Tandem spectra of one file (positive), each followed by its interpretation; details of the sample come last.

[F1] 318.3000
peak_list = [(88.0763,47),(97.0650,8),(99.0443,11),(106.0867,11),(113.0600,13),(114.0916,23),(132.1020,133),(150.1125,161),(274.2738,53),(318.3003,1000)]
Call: C18H40NO3+; most likely C18H40NO3 as [M]+. No structure assigned. (p = 0.88). Eluted at 8.7 min.
Ranked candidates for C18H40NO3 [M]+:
  dodecyl-tris(2-hydroxyethyl)azanium, CCCCCCCCCCCC[N+](CCO)(CCO)CCO (49%)
  not listed (51%)
Assigned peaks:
  318.3003 C18H40NO3+ precursor
  150.1125 C6H16NO3+
  132.1020 C6H14NO2+
  114.0916 C6H12NO+
  113.0600 C6H9O2+
  106.0867 C4H12NO2+
  99.0443 C5H7O2+
  97.0650 C6H9O+
  88.0763 C4H10NO+

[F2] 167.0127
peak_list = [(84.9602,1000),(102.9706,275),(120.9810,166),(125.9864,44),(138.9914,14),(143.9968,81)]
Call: Likely inorganic or metal-containing ion. (p = 0.80). Eluted at 8.7 min.

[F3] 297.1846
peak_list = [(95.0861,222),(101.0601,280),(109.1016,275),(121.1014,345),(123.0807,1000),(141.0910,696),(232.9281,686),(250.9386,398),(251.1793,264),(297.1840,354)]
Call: Best ion formula, uncertain: C20H25O2+. (p = 0.65). Eluted at 8.7 min.
Assigned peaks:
  297.1840 C20H25O2+ precursor
  251.1793 C19H23+ loss of CH2O2
  141.0910 C8H13O2+
  109.1016 C8H13+
  101.0601 C5H9O2+
  95.0861 C7H11+

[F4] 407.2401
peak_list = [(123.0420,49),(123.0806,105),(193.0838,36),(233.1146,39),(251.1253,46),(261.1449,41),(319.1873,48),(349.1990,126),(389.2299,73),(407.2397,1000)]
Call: C21H36NaO6+; most likely C21H36O6 as [M+Na]+. No structure assigned. (p = 0.84). Eluted at 8.8 min.
Assigned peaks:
  407.2397 C21H36NaO6+ precursor
  389.2299 C21H34NaO5+ loss of H2O
  349.1990 C18H30NaO5+ loss of C3H6O
  251.1253 C12H20NaO4+
  233.1146 C12H18NaO3+
  193.0838 C9H14NaO3+
  123.0420 C5H8NaO2+

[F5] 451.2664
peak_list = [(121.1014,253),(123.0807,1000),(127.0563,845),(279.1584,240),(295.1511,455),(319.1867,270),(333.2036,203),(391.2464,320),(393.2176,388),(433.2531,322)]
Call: Precursor loses C2H4O2 to 391.2464. No formula scored well. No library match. Eluted at 8.8 min.

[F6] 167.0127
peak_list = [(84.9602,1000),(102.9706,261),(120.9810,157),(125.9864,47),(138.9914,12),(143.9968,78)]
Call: Likely inorganic or metal-containing ion. (p = 0.80). Eluted at 8.8 min.

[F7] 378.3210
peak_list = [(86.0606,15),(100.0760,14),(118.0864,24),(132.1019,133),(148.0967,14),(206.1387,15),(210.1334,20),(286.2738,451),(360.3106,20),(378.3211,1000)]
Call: Composition C20H44NO5+; not identified further. Eluted at 8.8 min.

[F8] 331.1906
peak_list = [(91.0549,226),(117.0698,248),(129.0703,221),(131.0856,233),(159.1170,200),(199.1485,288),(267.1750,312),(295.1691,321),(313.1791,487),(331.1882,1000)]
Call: Precursor loses CH2O2 + H2O to 267.1750, C5H8O4 to 199.1485. Small ions: 159.1170 C12H15+, 131.0856 C10H11+, 129.0703 C10H9+, 117.0698 C9H9+, 91.0549 C7H7+. No formula scored well. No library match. Eluted at 8.8 min.

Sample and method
Source given for the study: environmental samples
Mass spectrometer: Q Exactive
Sample: method: positive mode
Project: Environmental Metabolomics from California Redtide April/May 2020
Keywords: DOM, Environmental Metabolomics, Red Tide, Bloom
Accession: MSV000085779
